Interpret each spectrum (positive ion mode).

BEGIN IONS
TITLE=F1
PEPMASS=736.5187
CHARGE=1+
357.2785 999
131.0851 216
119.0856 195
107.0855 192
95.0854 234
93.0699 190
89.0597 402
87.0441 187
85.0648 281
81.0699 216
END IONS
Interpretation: Formula candidates: C38H74NO12+ (100% of fragment height). Under C38H74NO12+: fragments: 357.2785 C24H37O2+, 131.0851 C10H11+, 119.0856 C9H11+, 107.0855 C8H11+, 95.0854 C7H11+, 93.0699 C7H9+, 89.0597 C4H9O2+, 87.0441 C4H7O2+, 85.0648 C5H9O+, 81.0699 C6H9+. Retention time: 343 s.

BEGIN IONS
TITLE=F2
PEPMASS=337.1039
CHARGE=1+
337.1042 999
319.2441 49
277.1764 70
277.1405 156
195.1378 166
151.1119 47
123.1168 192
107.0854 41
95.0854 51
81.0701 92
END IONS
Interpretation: The ion is C18H18NaO5+. Another ion of the same compound would help confirm this. Retention time: 343 s.

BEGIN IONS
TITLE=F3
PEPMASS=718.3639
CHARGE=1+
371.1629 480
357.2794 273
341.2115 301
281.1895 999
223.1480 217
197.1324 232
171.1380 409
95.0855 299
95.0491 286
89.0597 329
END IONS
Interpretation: C34H56NO15+; most likely C34H52O15 as [M+NH4]+. No structure assigned. Retention time: 341 s.
Annotated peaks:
  m/z 89.0597 C4H9O2+
  m/z 95.0491 C6H7O+
  m/z 95.0855 C7H11+
  m/z 171.1380 C10H19O2+
  m/z 197.1324 C15H17+
  m/z 223.1480 C17H19+
  m/z 281.1895 C20H25O+
  m/z 341.2115 C22H29O3+
  m/z 357.2794 C24H37O2+
  m/z 371.1629 C25H23O3+

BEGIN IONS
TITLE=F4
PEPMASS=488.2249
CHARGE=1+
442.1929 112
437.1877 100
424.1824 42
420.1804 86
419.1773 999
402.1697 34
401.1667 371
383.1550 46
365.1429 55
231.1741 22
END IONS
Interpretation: Formula candidates: C19H39NO11P+ (86% of fragment height). Retention time: 342 s.

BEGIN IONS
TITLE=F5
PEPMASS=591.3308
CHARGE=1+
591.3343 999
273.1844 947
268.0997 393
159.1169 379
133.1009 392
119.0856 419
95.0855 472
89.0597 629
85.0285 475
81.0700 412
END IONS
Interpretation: C27H52NaO12+; most likely C27H52O12 as [M+Na]+. No structure assigned. Likely class: Carboxylic acids and derivatives. Another ion of the same compound would help confirm this. Retention time: 342 s.
Annotated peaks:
  m/z 81.0700 C6H9+
  m/z 85.0285 C4H5O2+
  m/z 89.0597 C4H9O2+
  m/z 95.0855 C7H11+
  m/z 119.0856 C9H11+
  m/z 159.1169 C12H15+
  m/z 273.1844 C18H25O2+
  m/z 591.3343 precursor

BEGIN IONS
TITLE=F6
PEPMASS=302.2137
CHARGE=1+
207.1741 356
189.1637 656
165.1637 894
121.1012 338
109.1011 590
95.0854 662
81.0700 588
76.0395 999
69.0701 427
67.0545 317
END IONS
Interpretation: Ion formula probably C16H32NO2S+. Retention time: 342 s.
Annotated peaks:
  m/z 67.0545 C5H7+
  m/z 69.0701 C5H9+
  m/z 76.0395 C2H6NO2+
  m/z 81.0700 C6H9+
  m/z 95.0854 C7H11+
  m/z 109.1011 C8H13+
  m/z 121.1012 C9H13+
  m/z 165.1637 C12H21+
  m/z 189.1637 C14H21+
  m/z 207.1741 C14H23O+ loss of C2H9NOS

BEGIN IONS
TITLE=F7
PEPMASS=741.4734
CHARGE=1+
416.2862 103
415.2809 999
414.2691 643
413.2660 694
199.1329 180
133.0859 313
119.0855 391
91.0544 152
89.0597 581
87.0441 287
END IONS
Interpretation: Fragments with one fitting formula: 119.0855 C9H11+, 91.0544 C7H7+, 89.0597 C4H9O2+, 87.0441 C4H7O2+. Possible markers: 91.0544 (benzyl or tropylium), 89.0597 (polyethylene glycol unit). Retention time: 343 s.

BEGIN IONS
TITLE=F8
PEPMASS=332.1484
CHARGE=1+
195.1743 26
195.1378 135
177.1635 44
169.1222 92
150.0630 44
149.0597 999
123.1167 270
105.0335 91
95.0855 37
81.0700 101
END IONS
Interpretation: [M+NH4]+ of C18H18O5, probably Diethylene glycol dibenzoate, O=C(OCCOCCOC(=O)c1ccccc1)c1ccccc1. Retention time: 342 s.
Annotated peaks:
  m/z 81.0700 C6H9+
  m/z 105.0335 C7H5O+ benzoyl
  m/z 123.1167 C9H15+
  m/z 149.0597 C9H9O2+ (*CCOC(=O)c1ccccc1)
  m/z 169.1222 C10H17O2+
  m/z 195.1378 C12H19O2+
Candidates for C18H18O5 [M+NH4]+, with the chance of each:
  Diethylene glycol dibenzoate, O=C(OCCOCCOC(=O)c1ccccc1)c1ccccc1 (0.88)
  something else (0.12)

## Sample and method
Sample origin: Homo sapiens
MS platform: Q Exactive
Study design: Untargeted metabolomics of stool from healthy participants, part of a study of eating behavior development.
Sample: extract: ethanol-water (9:1); method: C18 RP-UHPLC, Q Exactive, positive mode; material: stool; clinical group: healthy
Dataset: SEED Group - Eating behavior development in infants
